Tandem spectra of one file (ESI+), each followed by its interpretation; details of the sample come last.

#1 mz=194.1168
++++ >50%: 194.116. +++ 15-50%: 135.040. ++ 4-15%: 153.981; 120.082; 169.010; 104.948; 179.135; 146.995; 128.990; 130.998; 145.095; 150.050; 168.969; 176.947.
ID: Tentative composition C11H16NO2+. A better scan would help confirm this. Observed at 6.2 min.

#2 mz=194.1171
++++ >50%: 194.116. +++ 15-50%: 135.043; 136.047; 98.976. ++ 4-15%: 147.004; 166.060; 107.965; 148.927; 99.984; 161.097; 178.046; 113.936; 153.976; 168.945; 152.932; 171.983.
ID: Tentative composition C11H16NO2+. Observed at 6.2 min.

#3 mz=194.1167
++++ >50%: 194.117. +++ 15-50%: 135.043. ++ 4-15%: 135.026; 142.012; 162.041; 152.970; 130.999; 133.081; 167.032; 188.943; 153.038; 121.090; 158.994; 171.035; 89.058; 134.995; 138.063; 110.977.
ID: Tentative composition C11H16NO2+. Observed at 6.3 min.

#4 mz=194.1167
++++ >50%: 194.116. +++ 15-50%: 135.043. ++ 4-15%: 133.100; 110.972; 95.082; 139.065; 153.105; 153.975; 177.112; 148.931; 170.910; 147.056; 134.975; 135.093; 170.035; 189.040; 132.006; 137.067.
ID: Ion C11H16NO2+, likely [M+H]+ of C11H15NO2; structure open. Observed at 6.3 min.

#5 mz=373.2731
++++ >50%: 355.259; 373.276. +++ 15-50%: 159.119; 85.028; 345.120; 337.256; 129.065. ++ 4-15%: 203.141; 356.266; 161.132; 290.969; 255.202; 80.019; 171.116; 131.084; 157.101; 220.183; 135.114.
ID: Mass differences fit H2O to 355.259. Low-mass fragments fit 161.132 C12H17+, 85.028 C4H5O2+. No confident formula. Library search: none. Observed at 6.2 min.

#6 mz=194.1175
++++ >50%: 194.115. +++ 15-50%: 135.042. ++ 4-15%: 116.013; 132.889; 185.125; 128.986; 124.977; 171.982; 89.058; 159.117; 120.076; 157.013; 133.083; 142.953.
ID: Tentative composition C11H16NO2+. Observed at 6.2 min.

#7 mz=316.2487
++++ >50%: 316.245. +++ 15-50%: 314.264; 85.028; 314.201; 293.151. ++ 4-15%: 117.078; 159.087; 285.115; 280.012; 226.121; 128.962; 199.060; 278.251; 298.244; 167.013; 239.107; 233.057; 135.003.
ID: The ion is C17H34NO4+. A better scan would help confirm this. Observed at 6.2 min.

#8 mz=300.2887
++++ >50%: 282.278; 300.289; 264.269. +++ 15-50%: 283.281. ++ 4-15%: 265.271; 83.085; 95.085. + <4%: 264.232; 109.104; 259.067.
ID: Mass differences fit H2O to 282.278. Formula candidates: C18H38NO2+, score 0.94. The first would be C18H37NO2 as [M+H]+. If C18H38NO2+: peaks explained: 282.278 C18H36NO+, 264.269 C18H34N+, 95.085 C7H11+, 83.085 C6H11+. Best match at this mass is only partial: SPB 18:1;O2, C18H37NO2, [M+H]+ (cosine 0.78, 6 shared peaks). Observed at 6.2 min.

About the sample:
Sample origin: Mus musculus
MS platform: Bruker impact HD (Q-TOF)
Study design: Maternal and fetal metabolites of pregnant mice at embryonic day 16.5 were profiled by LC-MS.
Time: embryonic day 16.5
Data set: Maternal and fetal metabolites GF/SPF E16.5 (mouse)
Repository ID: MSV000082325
